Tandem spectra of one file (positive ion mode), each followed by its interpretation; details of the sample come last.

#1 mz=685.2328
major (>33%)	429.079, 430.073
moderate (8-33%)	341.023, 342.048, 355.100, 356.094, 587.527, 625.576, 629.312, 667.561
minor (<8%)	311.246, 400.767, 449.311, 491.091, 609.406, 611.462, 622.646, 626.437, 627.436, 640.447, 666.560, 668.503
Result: Candidate ion formulas, none certain: C35H38N2NaO11+ (score 0.10, explains 52%). RT = 35.9 min

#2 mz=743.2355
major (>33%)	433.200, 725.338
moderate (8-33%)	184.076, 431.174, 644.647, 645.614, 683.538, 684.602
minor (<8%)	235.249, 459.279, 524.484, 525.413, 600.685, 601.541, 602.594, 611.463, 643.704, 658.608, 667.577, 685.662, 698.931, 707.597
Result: Tentative composition C33H43O19+. Confidence 0.66. RT = 33.2 min.
Chance of each structure for C33H42O19 [M+H]+: Troxerutin, CC1OC(OCC2OC(Oc3c(-c4ccc(OCCO)c(OCCO)c4)oc4cc(OCCO)cc(O)c4c3=O)C(O)C(O)C2O)C(O)C(O)C1O (0.28); other (0.72)
Fragment ions: 431.174 C16H31O13+; 433.200 C27H29O5+

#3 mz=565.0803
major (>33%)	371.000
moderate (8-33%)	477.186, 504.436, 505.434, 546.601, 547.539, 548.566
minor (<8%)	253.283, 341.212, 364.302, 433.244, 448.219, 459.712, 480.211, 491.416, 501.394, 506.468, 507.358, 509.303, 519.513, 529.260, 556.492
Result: Tentatively dTDP-D-glucose, Cc1cn(C2CC(O)C(COP(=O)(O)OP(=O)(O)OC3OC(CO)C(O)C(O)C3O)O2)c(=O)[nH]c1=O or a related isomer (C16H26N2O16P2, [M+H]+). Confidence 0.58. RT = 28.7 min.
Chance of each structure for C16H26N2O16P2 [M+H]+: dTDP-D-glucose, Cc1cn(C2CC(O)C(COP(=O)(O)OP(=O)(O)OC3OC(CO)C(O)C(O)C3O)O2)c(=O)[nH]c1=O (0.58); other (0.42)
Fragment ions: 371.000 C10H12O13P+ (loss of C6H15N2O3P)

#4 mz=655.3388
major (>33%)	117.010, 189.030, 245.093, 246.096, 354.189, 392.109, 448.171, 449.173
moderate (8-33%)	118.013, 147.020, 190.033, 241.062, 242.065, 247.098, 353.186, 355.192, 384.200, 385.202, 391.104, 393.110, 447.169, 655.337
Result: No annotation. RT = 29.9 min

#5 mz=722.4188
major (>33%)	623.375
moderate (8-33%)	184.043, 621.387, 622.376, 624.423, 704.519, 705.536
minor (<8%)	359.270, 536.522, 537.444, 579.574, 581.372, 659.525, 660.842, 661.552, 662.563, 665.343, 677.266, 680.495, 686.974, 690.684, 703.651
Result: Tentative composition C38H56N7O7+. Confidence 0.62. RT = 30.8 min.
Fragment ions: 623.375 C35H51N4O6+ (loss of C3H5N3O); 624.423 C34H54N7O4+ (loss of C4H2O3)

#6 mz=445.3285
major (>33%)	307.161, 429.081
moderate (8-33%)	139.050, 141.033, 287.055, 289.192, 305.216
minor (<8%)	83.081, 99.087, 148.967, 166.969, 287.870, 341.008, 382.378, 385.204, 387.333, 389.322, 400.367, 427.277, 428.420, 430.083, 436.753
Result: Likely siloxane background ion. This scan alone may not settle the call. Confidence 0.93. RT = 35.9 min

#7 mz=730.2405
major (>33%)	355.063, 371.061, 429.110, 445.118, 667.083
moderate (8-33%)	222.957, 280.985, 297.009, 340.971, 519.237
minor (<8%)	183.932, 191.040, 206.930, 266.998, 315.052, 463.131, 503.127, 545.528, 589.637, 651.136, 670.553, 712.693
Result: Candidate ion formulas, none certain: C34H40N3O15+ (score 0.10, explains 71%). RT = 31.9 min

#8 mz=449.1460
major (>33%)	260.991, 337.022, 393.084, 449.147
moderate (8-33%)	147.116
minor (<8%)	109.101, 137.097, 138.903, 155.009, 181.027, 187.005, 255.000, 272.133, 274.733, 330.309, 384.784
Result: Losses from the precursor: C4H8 to 393.084. By mass alone: 147.116 C11H15+, 109.101 C8H13+. RT = 31.0 min

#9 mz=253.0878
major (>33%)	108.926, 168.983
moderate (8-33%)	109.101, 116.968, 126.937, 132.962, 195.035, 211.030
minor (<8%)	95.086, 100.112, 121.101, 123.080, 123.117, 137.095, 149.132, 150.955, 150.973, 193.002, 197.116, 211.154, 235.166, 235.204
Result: By mass alone: 121.101 C9H13+, 109.101 C8H13+, 95.086 C7H11+. RT = 32.6 min

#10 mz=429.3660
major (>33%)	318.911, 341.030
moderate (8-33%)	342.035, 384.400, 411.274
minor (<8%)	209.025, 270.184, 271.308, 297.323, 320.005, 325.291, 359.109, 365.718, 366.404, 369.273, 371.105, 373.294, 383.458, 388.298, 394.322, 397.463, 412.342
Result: Likely siloxane background ion. This scan alone may not settle the call. Confidence 0.93. RT = 28.5 min

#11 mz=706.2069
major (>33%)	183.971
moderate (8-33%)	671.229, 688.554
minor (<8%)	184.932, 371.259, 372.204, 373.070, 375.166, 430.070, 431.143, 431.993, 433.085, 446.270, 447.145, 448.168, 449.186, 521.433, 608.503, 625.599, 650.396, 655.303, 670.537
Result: Candidate ion formulas, none certain: C40H36NO9S+ (score 0.35, explains 59%). RT = 32.0 min

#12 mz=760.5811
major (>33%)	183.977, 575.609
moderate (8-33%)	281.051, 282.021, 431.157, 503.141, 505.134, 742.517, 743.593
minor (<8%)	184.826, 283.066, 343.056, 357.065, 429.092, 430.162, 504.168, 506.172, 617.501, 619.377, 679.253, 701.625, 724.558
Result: Ion formula C42H83NO8P+; adduct and structure open. RT = 28.7 min

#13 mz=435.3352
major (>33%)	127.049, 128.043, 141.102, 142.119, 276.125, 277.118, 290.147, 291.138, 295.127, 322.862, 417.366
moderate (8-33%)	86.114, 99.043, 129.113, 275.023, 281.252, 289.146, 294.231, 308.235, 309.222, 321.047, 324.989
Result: By mass alone: 129.113 C5H13N4+. RT = 35.1 min

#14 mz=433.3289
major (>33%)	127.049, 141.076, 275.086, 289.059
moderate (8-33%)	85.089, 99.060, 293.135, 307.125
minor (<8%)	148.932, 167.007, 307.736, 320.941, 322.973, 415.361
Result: By mass alone: 141.076 C5H9N4O+, 127.049 C5H7N2O2+. RT = 35.5 min

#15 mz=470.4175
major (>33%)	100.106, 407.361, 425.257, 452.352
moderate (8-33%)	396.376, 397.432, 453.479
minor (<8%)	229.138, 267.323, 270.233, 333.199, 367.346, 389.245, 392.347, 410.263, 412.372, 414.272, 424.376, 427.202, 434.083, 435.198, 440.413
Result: Tentative composition C28H56NO4+. Much of the strong signal is not assigned to this ion. RT = 28.5 min

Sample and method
Source: Mus musculus
Instrument: LTQ Orbitrap Velos Pro
Time: 1 days
Method: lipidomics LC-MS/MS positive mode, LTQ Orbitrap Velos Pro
Material: lung
Data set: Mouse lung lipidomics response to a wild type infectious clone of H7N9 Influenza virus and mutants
